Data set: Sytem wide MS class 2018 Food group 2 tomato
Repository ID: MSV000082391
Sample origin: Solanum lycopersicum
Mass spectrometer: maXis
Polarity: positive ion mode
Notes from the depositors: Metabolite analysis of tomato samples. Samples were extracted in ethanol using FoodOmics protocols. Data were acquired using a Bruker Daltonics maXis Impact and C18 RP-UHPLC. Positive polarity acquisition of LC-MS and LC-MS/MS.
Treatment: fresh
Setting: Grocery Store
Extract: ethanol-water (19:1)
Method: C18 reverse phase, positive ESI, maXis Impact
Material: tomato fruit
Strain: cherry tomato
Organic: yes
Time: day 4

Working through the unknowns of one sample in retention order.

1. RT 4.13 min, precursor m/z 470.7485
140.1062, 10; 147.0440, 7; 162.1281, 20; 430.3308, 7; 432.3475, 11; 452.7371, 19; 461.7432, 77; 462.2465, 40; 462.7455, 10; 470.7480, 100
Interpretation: Neutral losses: H2O to 452.7371. Low-mass fragments fit 162.1281 C11H16N+.

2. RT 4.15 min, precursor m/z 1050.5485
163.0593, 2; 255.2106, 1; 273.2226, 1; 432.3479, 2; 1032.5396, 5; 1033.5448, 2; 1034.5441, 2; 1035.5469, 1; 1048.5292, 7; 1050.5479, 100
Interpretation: Likely formula C50H83NO22 ([M+H]+, ion C50H84NO22+). Likely class: Steroids and steroid derivatives.
Ranked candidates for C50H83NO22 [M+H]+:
Lycoperoside H, CC1CNC2C(C)C3C(CC4C5CCC6CC(OC7OC(CO)C(OC8OC(CO)C(O)C(OC9OCC(O)C(O)C9O)C8OC8OC(CO)C(O)C(O)C8O)C(O)C7O)CCC6(C)C5CCC43C)OC2(O)C1, p=0.14
CC1CNC2(OC3CC4C5CCC6CC(OC7OC(CO)C(OC8OC(CO)C(O)C(OC9OCC(O)C(O)C9O)C8OC8OC(CO)C(O)C(O)C8O)C(O)C7O)CCC6(C)C5CCC4(C)C3C2C)C(O)C1 (in silico), p=0.12
not listed, p=0.74
Assigned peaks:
163.0593 = C6H11O5+
255.2106 = C19H27+
432.3479 = C27H46NO3+
1032.5396 = C50H82NO21+ (loss of H2O)
1050.5479 = precursor

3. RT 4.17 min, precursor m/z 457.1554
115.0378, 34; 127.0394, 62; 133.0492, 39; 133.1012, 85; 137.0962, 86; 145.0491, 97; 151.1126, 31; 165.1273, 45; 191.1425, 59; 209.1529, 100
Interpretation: Best ion formula, uncertain: C17H29O14+. This scan alone may not settle the call.
Assigned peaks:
127.0394 = C6H7O3+
133.0492 = C5H9O4+
133.1012 = C10H13+
137.0962 = C9H13O+
145.0491 = C6H9O4+
151.1126 = C10H15O+
165.1273 = C11H17O+
191.1425 = C13H19O+
209.1529 = C13H21O2+

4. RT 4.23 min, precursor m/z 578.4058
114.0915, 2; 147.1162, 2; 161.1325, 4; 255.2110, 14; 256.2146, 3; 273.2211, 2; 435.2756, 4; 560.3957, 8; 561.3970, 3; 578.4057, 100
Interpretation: [M+H]+ of C33H55NO7; probably CC1CCC2(NC1)OC1CC3C4CCC5CC(OC6OC(CO)C(O)C(O)C6O)CCC5(C)C4CCC3(C)C1C2C or a near isomer. Likely class: Steroids and steroid derivatives.
Ranked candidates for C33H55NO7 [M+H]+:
CC1CCC2(NC1)OC1CC3C4CCC5CC(OC6OC(CO)C(O)C(O)C6O)CCC5(C)C4CCC3(C)C1C2C, p=0.71
not listed, p=0.29
Assigned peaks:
114.0915 = C6H12NO+
147.1162 = C11H15+
161.1325 = C12H17+
255.2110 = C19H27+
273.2211 = C19H29O+
560.3957 = C33H54NO6+ (loss of H2O)
578.4057 = precursor

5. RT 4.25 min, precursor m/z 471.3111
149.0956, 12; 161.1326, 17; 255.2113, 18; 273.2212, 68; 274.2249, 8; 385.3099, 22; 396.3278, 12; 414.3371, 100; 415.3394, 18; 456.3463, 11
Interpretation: Neutral losses: C3H2O3 to 385.3099. Low-mass fragments fit 161.1326 C12H17+, 149.0956 C10H13O+.

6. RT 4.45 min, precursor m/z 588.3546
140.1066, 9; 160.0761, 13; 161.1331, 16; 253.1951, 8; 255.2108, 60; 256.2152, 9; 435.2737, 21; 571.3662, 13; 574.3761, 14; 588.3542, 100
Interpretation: Low-mass fragments fit 140.1066 C8H14NO+.

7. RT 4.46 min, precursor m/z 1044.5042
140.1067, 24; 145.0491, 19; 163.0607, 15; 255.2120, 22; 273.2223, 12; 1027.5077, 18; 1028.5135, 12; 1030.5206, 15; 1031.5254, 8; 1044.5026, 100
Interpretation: Low-mass fragments fit 140.1067 C8H14NO+.

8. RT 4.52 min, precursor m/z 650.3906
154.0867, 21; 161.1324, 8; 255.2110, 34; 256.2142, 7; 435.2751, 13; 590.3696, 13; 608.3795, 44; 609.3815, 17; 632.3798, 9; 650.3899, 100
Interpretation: Best ion formula, uncertain: C35H56NO10+.
Assigned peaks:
154.0867 = C8H12NO2+
161.1324 = C12H17+
255.2110 = C19H27+
435.2751 = C25H39O6+
590.3696 = C33H52NO8+ (loss of C2H4O2)
608.3795 = C33H54NO9+ (loss of C2H2O)
632.3798 = C35H54NO9+ (loss of H2O)
650.3899 = precursor

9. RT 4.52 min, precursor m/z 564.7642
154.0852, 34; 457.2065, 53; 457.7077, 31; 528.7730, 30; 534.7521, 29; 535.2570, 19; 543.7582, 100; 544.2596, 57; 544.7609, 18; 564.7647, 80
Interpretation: Neutral losses: CH2O to 534.7521.

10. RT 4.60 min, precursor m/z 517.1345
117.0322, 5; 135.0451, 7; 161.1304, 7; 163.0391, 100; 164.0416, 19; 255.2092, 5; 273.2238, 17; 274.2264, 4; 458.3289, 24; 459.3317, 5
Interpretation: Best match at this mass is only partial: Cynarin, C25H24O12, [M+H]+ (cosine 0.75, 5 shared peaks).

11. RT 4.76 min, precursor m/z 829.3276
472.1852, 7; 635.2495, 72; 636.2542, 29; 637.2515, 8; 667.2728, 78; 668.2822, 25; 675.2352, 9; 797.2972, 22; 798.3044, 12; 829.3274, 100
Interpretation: Likely formula C41H50N4O13 ([M+Na]+, ion C41H50N4NaO13+). Likely class: Tetrapyrroles and derivatives.
Ranked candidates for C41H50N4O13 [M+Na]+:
C=CC1=C(C)C(Cc2[nH]c(C3c4[nH]c(Cc5[nH]c(C=O)c(C)c5CCOC5OC(CO)C(O)C(O)C5O)c(C)c4C(=O)C3C(=O)OC)c(CCC(=O)O)c2C)NC1=O, p=0.17
not listed, p=0.83
Assigned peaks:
667.2728 = C35H40N4NaO8+
675.2352 = C39H35N2O9+
797.2972 = C40H46N4NaO12+ (loss of CH4O)
798.3044 = C40H47N4NaO12+•
829.3274 = precursor

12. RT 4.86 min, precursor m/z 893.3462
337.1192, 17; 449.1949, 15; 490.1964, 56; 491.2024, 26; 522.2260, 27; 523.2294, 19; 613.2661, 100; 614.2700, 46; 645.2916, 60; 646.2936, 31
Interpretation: Likely formula C44H52N4O16 ([M+H]+, ion C44H53N4O16+). Likely class: Tetrapyrroles and derivatives.
Ranked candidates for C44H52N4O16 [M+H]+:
C=CC1=C(C)C(Cc2[nH]c(C3c4[nH]c(Cc5[nH]c(C=O)c(C)c5CCOC5OC(COC(=O)CC(=O)O)C(O)C(O)C5O)c(C)c4C(=O)C3C(=O)OC)c(CCC(=O)O)c2C)NC1=O (in silico), p=0.15
not listed, p=0.85
Assigned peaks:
449.1949 = C27H29O6+
490.1964 = C27H28N3O6+
522.2260 = C33H32NO5+
523.2294 = C25H35N2O10+

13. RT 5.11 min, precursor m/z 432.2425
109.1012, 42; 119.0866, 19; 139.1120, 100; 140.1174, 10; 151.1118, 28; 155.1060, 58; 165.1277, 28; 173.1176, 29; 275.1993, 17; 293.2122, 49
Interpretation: Low-mass fragments fit 173.1176 C9H17O3+, 165.1277 C11H17O+, 151.1118 C10H15O+, 139.1120 C9H15O+, 109.1012 C8H13+.

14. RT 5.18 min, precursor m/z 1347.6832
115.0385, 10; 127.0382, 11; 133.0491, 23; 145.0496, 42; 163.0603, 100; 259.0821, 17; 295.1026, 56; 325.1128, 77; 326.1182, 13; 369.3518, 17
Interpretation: Low-mass fragments fit 145.0496 C6H9O4+, 115.0385 C5H7O3+.

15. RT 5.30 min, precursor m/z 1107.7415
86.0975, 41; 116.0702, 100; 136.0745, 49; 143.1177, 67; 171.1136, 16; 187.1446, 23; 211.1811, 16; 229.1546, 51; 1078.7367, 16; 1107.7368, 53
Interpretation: Low-mass fragments fit 143.1177 C7H15N2O+, 116.0702 C5H10NO2+.
